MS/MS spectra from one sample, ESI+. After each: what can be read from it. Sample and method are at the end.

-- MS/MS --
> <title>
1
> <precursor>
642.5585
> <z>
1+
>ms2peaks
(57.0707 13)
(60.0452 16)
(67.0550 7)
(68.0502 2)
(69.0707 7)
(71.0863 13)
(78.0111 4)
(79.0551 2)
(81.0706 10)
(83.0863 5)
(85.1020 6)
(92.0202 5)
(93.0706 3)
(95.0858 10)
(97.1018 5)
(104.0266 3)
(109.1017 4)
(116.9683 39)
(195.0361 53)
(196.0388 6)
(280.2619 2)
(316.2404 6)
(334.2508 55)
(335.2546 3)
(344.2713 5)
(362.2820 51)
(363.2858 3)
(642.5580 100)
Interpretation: Fragments with one fitting formula: 109.1017 C8H13+, 97.1018 C7H13+, 95.0858 C7H11+, 93.0706 C7H9+. Tentative formulas, best first: C38H77NO4P+, score 0.39. tR 1007 s.

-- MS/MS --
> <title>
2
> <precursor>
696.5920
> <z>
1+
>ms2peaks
(57.0707 6) "C4H9+"
(67.0550 9) "C5H7+"
(69.0707 8) "C5H9+"
(71.0863 7) "C5H11+"
(81.0705 22) "C6H9+"
(83.0862 12) "C6H11+"
(93.0705 6) "C7H9+"
(95.0860 23) "C7H11+"
(97.1017 8) "C7H13+"
(105.0703 7) "C8H9+"
(107.0858 9) "C8H11+"
(109.1016 20) "C8H13+"
(111.1171 5) "C8H15+"
(119.0857 6) "C9H11+"
(121.1015 10) "C9H13+"
(123.1171 8) "C9H15+"
(133.1015 7) "C10H13+"
(135.1168 16) "C10H15+"
(147.1168 29) "C11H15+"
(149.1326 9) "C11H17+"
(161.1324 21) "C12H17+"
(175.1482 11) "C13H19+"
(189.1635 5) "C14H21+"
(243.2105 6)
(293.2114 12) "C18H29O3+"
(369.3515 100)
(370.3551 14)
(659.5399 6)
Interpretation: C45H78NO4+; most likely C45H74O4 as [M+NH4]+. No structure assigned. Class: Steroids and steroid derivatives. Estimated probability 0.87. tR 1007 s.

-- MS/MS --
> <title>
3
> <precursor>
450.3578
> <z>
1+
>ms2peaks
(57.0706 5) "C4H9+"
(59.0612 17)
(60.0816 100)
(61.0850 1)
(71.0863 8) "C5H11+"
(73.0290 2)
(85.1017 7) "C6H13+"
(86.1046 1)
(89.0602 2)
(95.0860 1)
(149.0232 26) "C8H5O3+"
(150.0269 6)
(151.0283 1)
(167.0339 2)
(195.1230 1)
(279.1601 1)
Interpretation: Ion formula probably C27H48NO4+. Another ion of the same compound would help confirm this. Estimated probability 0.73. tR 1007 s.

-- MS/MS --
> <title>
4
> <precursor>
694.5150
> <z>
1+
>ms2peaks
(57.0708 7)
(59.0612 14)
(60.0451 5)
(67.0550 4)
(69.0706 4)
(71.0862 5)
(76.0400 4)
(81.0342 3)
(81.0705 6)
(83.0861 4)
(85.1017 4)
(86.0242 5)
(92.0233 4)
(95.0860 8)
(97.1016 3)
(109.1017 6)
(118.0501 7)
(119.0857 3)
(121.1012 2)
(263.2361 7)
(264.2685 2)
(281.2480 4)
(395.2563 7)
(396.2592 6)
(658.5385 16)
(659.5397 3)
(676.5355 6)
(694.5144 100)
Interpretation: Fragments with one fitting formula: 121.1012 C9H13+, 119.0857 C9H11+, 118.0501 C4H8NO3+, 109.1017 C8H13+, 97.1016 C7H13+, 95.0860 C7H11+, 86.0242 C3H4NO2+, 85.1017 C6H13+, 83.0861 C6H11+, 81.0705 C6H9+, 81.0342 C5H5O+, 76.0400 C2H6NO2+, 71.0862 C5H11+, 69.0706 C5H9+. tR 1008 s.

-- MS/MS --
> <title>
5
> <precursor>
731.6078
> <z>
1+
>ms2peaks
(57.0707 1)
(59.0612 34) "C2H7N2+"
(60.0816 100) "C3H10N+"
(61.0850 2)
(71.0863 2)
(92.0193 2)
(116.9683 4)
(184.0732 11) "C5H15NO4P+"
(195.0357 4)
(369.3539 2)
(392.2585 1)
(536.6124 2)
(672.5366 1)
Interpretation: Ion formula probably C41H84N2O6P+. Estimated probability 0.75. tR 1008 s.

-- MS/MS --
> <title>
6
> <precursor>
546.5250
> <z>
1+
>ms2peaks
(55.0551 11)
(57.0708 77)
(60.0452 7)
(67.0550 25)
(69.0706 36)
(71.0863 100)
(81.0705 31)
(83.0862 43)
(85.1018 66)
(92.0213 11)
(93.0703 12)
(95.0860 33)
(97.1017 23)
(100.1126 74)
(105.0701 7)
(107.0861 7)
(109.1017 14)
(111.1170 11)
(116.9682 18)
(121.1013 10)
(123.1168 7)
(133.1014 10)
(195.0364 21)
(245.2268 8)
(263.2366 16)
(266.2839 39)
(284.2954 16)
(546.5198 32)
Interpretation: Fragments with one fitting formula: 133.1014 C10H13+, 123.1168 C9H15+, 121.1013 C9H13+, 111.1170 C8H15+, 109.1017 C8H13+, 107.0861 C8H11+, 105.0701 C8H9+, 100.1126 C6H14N+, 97.1017 C7H13+, 95.0860 C7H11+, 93.0703 C7H9+, 85.1018 C6H13+, 83.0862 C6H11+, 81.0705 C6H9+. tR 1008 s.

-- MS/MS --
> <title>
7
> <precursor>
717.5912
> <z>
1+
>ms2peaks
(57.0707 14) "C4H9+"
(67.0550 28) "C5H7+"
(69.0705 14) "C5H9+"
(81.0705 25) "C6H9+"
(83.0863 14) "C6H11+"
(86.0244 11) "C3H4NO2+"
(88.0402 8) "C3H6NO2+"
(92.0208 11)
(93.0705 11) "C7H9+"
(95.0860 38) "C7H11+"
(97.1018 8) "C7H13+"
(107.0854 9) "C8H11+"
(109.1015 24) "C8H13+"
(116.9682 14)
(121.1015 8) "C9H13+"
(133.1009 8) "C10H13+"
(135.1167 8) "C10H15+"
(136.0158 8) "C3H7NO3P+"
(184.0733 14) "C5H15NO4P+"
(195.0370 24)
(282.2788 100)
(283.2834 12)
(337.2734 13)
(369.3500 13)
(370.3546 11)
(392.2563 31) "C19H39NO5P+"
(420.2861 25)
(700.5616 41)
Interpretation: Ion formula probably C40H82N2O6P+. The call may need more than this one scan. Estimated probability 0.59. tR 1009 s.

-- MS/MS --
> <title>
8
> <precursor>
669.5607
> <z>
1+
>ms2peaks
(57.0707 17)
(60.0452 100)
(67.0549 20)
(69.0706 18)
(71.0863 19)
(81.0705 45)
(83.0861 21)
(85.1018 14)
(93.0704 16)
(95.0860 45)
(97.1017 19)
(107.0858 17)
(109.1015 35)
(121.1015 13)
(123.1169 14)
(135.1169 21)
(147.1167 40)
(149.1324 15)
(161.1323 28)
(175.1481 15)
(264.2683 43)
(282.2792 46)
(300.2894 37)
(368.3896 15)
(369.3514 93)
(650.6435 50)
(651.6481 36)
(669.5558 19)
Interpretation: Fragments with one fitting formula: 135.1169 C10H15+, 123.1169 C9H15+, 121.1015 C9H13+, 109.1015 C8H13+, 107.0858 C8H11+, 97.1017 C7H13+, 95.0860 C7H11+, 93.0704 C7H9+, 85.1018 C6H13+, 83.0861 C6H11+, 81.0705 C6H9+, 67.0549 C5H7+. tR 1009 s.

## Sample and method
Organism or sample type: Homo sapiens
Mass spectrometer: Q-Exactive MS
Study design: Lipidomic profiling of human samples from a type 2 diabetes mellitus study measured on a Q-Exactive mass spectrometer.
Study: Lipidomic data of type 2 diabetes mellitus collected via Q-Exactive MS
